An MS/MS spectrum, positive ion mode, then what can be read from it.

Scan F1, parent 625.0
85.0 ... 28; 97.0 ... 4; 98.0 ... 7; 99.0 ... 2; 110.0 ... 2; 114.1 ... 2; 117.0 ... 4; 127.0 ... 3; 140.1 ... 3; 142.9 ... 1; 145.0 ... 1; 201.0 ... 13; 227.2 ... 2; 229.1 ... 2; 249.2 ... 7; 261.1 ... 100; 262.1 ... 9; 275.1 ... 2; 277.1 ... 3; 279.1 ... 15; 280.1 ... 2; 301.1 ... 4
Reads as inorganic or metal-containing ion. This scan alone may not settle the call. Confidence 0.78. It comes off at 167 s.

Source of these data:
Run type: blank
Method: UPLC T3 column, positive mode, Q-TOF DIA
Data set: CoverCrop RootExudates LCMS/MS DIA
MassIVE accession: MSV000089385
